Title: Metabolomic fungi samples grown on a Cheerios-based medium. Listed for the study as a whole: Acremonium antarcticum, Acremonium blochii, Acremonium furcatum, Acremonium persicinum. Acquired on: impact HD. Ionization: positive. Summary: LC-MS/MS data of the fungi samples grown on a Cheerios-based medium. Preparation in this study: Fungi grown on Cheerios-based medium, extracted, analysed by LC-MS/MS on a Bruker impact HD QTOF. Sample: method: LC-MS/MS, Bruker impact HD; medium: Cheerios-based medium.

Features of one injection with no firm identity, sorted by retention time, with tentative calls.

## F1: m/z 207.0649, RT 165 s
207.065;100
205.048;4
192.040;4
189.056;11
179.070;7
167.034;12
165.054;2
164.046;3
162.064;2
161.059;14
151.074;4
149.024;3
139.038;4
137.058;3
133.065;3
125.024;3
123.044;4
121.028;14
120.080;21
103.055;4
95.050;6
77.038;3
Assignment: Losses from the precursor: CO to 179.070, C2H2O to 165.054, CH2O2 to 161.059, C2H2O3 to 133.065. By mass alone: 95.050 C6H7O+, 77.038 C6H5+. No confident formula. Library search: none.

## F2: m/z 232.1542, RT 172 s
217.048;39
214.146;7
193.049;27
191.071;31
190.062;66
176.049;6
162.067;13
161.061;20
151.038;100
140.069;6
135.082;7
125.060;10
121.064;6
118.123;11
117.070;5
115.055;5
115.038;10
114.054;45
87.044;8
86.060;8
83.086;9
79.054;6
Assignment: Tentative composition C11H22NO4+. Much of the strong signal is not assigned to this ion.

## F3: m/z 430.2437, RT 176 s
430.244;11 (C21H36NO8+ (precursor))
242.138;7 (C12H20NO4+ (loss of C9H16O4))
217.126;14
216.123;100 (C10H18NO4+)
176.091;5 (C7H14NO4+)
160.067;2
159.064;29 (C7H11O4+)
124.120;2
123.116;17 (C9H15+)
115.039;14 (C5H7O3+)
102.091;6 (C5H12NO+)
99.044;5 (C5H7O2+)
84.080;4
81.070;3
Assignment: [M+H]+ of C21H35NO8, probably COC(=O)CCC(=O)OCCN1C(C)(C)CC(OC(=O)CCC(=O)OC)CC1(C)C. (p = 0.78).
Ranked candidates for C21H35NO8 [M+H]+: COC(=O)CCC(=O)OCCN1C(C)(C)CC(OC(=O)CCC(=O)OC)CC1(C)C (78%) | not listed (22%)

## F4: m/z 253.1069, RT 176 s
235.096;14 (C13H15O4+ (loss of H2O))
218.089;10
217.086;100 (C13H13O3+ (loss of 2 H2O))
203.066;3
202.063;16
199.074;3
189.091;15 (C12H13O2+ (loss of CH2O2 + H2O))
187.072;7
186.064;18
185.059;58 (C12H9O2+ (loss of CH8O3))
174.067;24 (C11H10O2+•)
159.080;7 (C11H11O+ (loss of C2H6O4))
158.071;6
157.064;30 (C11H9O+ (loss of C2H8O4))
145.064;4 (C10H9O+ (loss of C3H8O4))
144.057;4
141.069;4 (C11H9+ (loss of C2H8O5))
137.093;3
131.084;4
129.068;7
128.061;8
123.081;3
Assignment: C13H17O5+; most likely C13H16O5 as [M+H]+. No structure assigned. (p = 0.84).
Ranked candidates for C13H16O5 [M+H]+: COc1cc2c(c(O)c1CCO)C(=O)CCC2O (14%) | leptothalenone A, COc1cc2c(c(O)c1C(C)O)C(=O)CCC2O (14%) | Peniciisocoumarin C, COc1ccc2c(c1O)C(=O)OC(CCCO)C2 (6%) | not listed (66%)

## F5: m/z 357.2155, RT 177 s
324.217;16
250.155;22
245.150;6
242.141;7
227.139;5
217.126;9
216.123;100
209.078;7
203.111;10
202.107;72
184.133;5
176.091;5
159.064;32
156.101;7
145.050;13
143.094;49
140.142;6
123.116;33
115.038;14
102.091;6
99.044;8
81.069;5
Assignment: Likely magnesium adduct ion: MgC17H34N2O2Cl+. (p = 0.51)

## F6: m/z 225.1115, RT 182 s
225.110;9 (C12H17O4+ (precursor))
207.101;27 (C12H15O3+ (loss of H2O))
189.091;18 (C12H13O2+ (loss of 2 H2O))
162.097;8
161.095;100 (C11H13O+ (loss of CH2O2 + H2O))
147.080;85 (C10H11O+ (loss of C2H6O3))
147.042;9
145.066;8
143.086;54 (C11H11+ (loss of CH6O4))
133.101;47 (C10H13+ (loss of C2H4O4))
128.061;27
123.080;17
120.087;11
119.085;71 (C9H11+ (loss of C3H6O4))
117.070;18 (C9H9+ (loss of C3H8O4))
111.044;15 (C6H7O2+ (loss of C6H10O2))
109.063;8
106.064;13
105.069;61 (C8H9+ (loss of C4H8O4))
99.043;49 (C5H7O2+ (loss of C7H10O2))
95.084;9
91.054;38 (C7H7+ (loss of C5H10O4))
Assignment: C12H17O4+; most likely C12H16O4 as [M+H]+. No structure assigned. (p = 0.89)

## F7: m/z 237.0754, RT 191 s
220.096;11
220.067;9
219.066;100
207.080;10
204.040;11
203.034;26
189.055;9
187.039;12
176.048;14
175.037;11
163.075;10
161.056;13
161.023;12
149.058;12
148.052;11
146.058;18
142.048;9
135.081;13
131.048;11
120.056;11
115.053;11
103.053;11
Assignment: The ion is C12H13O5+.

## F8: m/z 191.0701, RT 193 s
191.070;100 (C11H11O3+ (precursor))
189.054;3
176.047;7 (C10H8O3+•)
163.075;3 (C10H11O2+ (loss of CO))
161.059;1
152.042;2
151.039;27 (C8H7O3+ (loss of C3H4))
149.059;1
148.051;1
145.064;1
135.080;2 (C9H11O+ (loss of C2O2))
125.059;6 (C7H9O2+ (loss of C4H2O))
123.080;1
123.044;2
121.064;1 (C8H9O+ (loss of C3H2O2))
115.053;1
107.049;5 (C7H7O+ (loss of C4H4O2))
105.044;3
95.049;3 (C6H7O+ (loss of C5H4O2))
91.054;1
79.054;2 (C6H7+ (loss of C5H4O3))
77.039;3 (C6H5+ (loss of C5H6O3))
Assignment: Tentatively Altechromone A, Cc1cc(=O)c2c(C)cc(O)cc2o1 (C11H10O3, [M+H]+). (p = 0.52).
Ranked candidates for C11H10O3 [M+H]+: Altechromone A, Cc1cc(=O)c2c(C)cc(O)cc2o1 (52%) | 7-Hydroxy-3,5-dimethyl-1H-isochromen-1-one, Cc1cc2c(C)cc(O)cc2c(=O)o1 (7%) | 6-hydroxy-2,7-dimethylchromen-4-one, Cc1cc(=O)c2cc(O)c(C)cc2o1 (7%) | 7-hydroxy-2,8-dimethylchromen-4-one, Cc1cc(=O)c2ccc(O)c(C)c2o1 (7%) | not listed (27%)

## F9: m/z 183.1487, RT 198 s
167.060;12
124.083;5
123.080;36
121.066;8
113.961;10
105.070;8 (C8H9+ (loss of C2H10N2O))
95.085;8 (C7H11+ (loss of C3H8N2O))
79.053;8
73.085;6
72.081;100 (C4H10N+ (loss of C6H9NO))
Assignment: Tentative composition C10H19N2O+. This scan alone may not settle the call. (p = 0.89)

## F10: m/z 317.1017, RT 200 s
317.102;54 (C17H17O6+ (precursor))
303.082;12
302.079;50
301.068;17
288.058;18
287.055;100 (C15H11O6+ (loss of C2H6))
286.080;9
285.075;22 (C16H13O5+ (loss of CH4O))
274.083;29 (C15H14O5+•)
273.076;40 (C15H13O5+ (loss of C2H4O))
260.063;8
259.060;25 (C14H11O5+ (loss of C3H6O))
258.088;13 (C15H14O4+•)
257.081;24 (C15H13O4+ (loss of C2H4O2))
256.072;12 (C15H12O4+•)
242.057;7
231.062;8
219.026;7
196.033;8
195.029;86 (C9H7O5+ (loss of C8H10O))
151.039;11 (C8H7O3+ (loss of C9H10O3))
149.060;9 (C9H9O2+ (loss of C8H8O4))
Assignment: C17H17O6+; most likely C17H16O6 as [M+H]+. No structure assigned. (p = 0.81).
Ranked candidates for C17H16O6 [M+H]+: Dechlorodehydrogriseofulvin, COC1=CC(=O)C=C(C)C12Oc1cc(OC)cc(OC)c1C2=O (15%) | not listed (85%)

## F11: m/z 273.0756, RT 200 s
273.076;40 (C15H13O5+ (precursor))
260.059;4
259.054;14
258.052;100 (C14H10O5+•)
257.044;7 (C14H9O5+ (loss of CH4))
241.051;2
230.053;3
229.051;9
207.067;2
180.052;3
123.078;2
Assignment: C15H13O5+; most likely C15H12O5 as [M+H]+. No structure assigned. (p = 0.88)

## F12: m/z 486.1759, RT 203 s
249.093;3
237.092;4
222.100;4
221.097;6
220.084;3
219.080;16 (C16H11O+)
205.099;6
204.087;11 (C8H14NO5+)
203.084;4
193.099;9
192.089;5
191.086;31
186.076;15 (C8H12NO4+)
178.077;3
168.066;23 (C8H10NO3+)
144.065;31 (C6H10NO3+)
139.057;9
138.055;100 (C7H8NO2+)
126.054;21 (C6H8NO2+)
115.052;4
98.060;4 (C5H8NO+)
96.044;5 (C5H6NO+)
Assignment: Tentative composition C25H28NO9+. (p = 0.61)

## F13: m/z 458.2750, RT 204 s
458.276;11 (C23H40NO8+ (precursor))
311.092;5
267.118;8
256.156;6
255.122;5 (C13H19O5+)
253.138;4
231.147;13
230.138;100 (C11H20NO4+)
195.098;6
190.110;5
181.085;5 (C10H13O3+)
179.033;5 (C9H7O4+)
173.080;20 (C8H13O4+)
139.076;4 (C8H11O2+)
130.058;5
129.056;12 (C9H7N+•)
123.117;21 (C9H15+)
123.081;5
123.041;9
102.090;6
101.023;7 (C4H5O3+)
99.044;6 (C5H7O2+)
Assignment: C23H40NO8+; most likely C23H39NO8 as [M+H]+. No structure assigned. (p = 0.87).
Ranked candidates for C23H39NO8 [M+H]+: CCOC(=O)CCC(=O)OCCN1C(C)(C)CC(OC(=O)CCC(=O)OCC)CC1(C)C (in silico) (22%) | not listed (78%)

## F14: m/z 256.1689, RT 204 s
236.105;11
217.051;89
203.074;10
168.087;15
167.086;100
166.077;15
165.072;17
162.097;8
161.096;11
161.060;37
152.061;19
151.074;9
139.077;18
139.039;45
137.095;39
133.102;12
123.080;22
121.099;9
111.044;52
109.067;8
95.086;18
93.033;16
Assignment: The ion is C17H22NO+. This scan alone may not settle the call. Much of the strong signal is not assigned to this ion.

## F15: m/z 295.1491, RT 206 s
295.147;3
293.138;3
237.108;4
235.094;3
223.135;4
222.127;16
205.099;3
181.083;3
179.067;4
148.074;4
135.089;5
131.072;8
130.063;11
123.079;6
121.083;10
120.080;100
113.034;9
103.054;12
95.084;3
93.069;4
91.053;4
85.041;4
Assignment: By mass alone: 103.054 C8H7+. No confident formula. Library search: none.

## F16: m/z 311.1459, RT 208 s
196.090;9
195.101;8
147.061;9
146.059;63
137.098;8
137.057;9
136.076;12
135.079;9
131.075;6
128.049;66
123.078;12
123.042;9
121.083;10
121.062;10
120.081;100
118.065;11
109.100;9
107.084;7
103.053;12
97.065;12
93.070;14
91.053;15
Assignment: By mass alone: 128.049 C9H6N+, 120.081 C8H10N+, 109.100 C8H13+, 97.065 C6H9O+, 93.070 C7H9+. No confident formula. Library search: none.

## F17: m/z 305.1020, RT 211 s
272.066;3
263.089;10
260.065;3
259.061;3
235.094;4
233.079;4
222.085;11
221.080;100 (C12H13O4+ (loss of C4H4O2))
207.061;3
206.055;9
195.065;8 (C10H11O4+ (loss of C6H6O2))
191.106;3
191.035;2
181.051;3
167.068;3
167.034;4 (C8H7O4+ (loss of C8H10O2))
165.091;5 (C10H13O2+ (loss of C6H4O4))
165.054;5 (C9H9O3+ (loss of C7H8O3))
123.080;3
111.045;4
Assignment: C16H17O6+; most likely C16H16O6 as [M+H]+. No structure assigned. This scan alone may not settle the call. (p = 0.83)

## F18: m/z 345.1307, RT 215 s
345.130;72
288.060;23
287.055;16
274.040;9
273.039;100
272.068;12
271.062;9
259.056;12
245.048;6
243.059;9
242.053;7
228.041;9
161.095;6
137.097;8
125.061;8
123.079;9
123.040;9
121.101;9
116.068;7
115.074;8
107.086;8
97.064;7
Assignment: Tentative composition C17H22NaO6+.

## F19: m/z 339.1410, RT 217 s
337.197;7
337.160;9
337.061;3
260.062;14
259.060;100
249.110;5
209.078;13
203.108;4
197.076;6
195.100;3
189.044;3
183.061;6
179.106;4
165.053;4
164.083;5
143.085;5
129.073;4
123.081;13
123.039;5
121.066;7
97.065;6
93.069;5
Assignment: Tentative composition C15H24NaO7+. The call may need more than this one scan.

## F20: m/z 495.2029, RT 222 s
495.201;26 (C29H27N4O4+ (precursor))
478.199;7
477.190;9 (C29H25N4O3+ (loss of H2O))
330.124;12 (C20H16N3O2+ (loss of C9H11NO2))
276.122;27
275.118;100 (C18H15N2O+)
265.142;8
263.118;11
262.108;8
261.103;31
237.110;6
233.107;14 (C16H13N2+)
223.091;7
209.076;10
193.082;6
181.084;6
179.065;5
145.075;32 (C9H9N2+)
139.076;9
131.048;27 (C9H7O+)
103.055;7 (C8H7+)
97.065;5 (C6H9O+)
Assignment: C29H27N4O4+; most likely C29H26N4O4 as [M+H]+. No structure assigned. Class: Carboxylic acids and derivatives. (p = 0.83)

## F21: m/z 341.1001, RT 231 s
281.039;5
217.007;37
209.082;7
201.986;8
193.084;5 (C9H14NaO3+ (loss of C8H4O3))
183.066;9 (C9H11O4+ (loss of C8H7NaO2))
159.116;6 (C12H15+ (loss of C5H3NaO6))
151.066;7
150.063;12
149.131;5
149.059;100 (C9H9O2+ (loss of C8H9NaO4))
123.080;21
123.044;7
121.101;6 (C9H13+)
111.079;6 (C5H12NaO+)
111.044;6 (C6H7O2+)
109.102;6
109.063;12 (C5H10NaO+)
105.070;6 (C8H9+)
105.033;6 (C7H5O+)
97.062;9 (C4H10NaO+)
95.085;8 (C7H11+)
Assignment: Tentatively Dechlorogriseofulvin, COC1=CC(=O)CC(C)C12Oc1cc(OC)cc(OC)c1C2=O (C17H18O6, [M+Na]+). Class: Benzofurans. This ion alone may not settle the call. (p = 0.69)

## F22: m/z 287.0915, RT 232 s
272.069;5
222.083;5
221.081;100 (C12H13O4+ (loss of C4H2O))
206.057;14 (C11H10O4+•)
181.049;77 (C9H9O4+ (loss of C7H6O))
166.024;4
165.088;3
149.134;4
147.118;3
145.103;4
138.030;3
137.060;3
135.044;26 (C8H7O2+ (loss of C8H8O3))
125.096;3
123.079;7
121.099;4
121.069;3
119.085;4
109.102;4
107.049;3
95.086;4
81.069;3
Assignment: Tentative composition C16H15O5+. (p = 0.89)
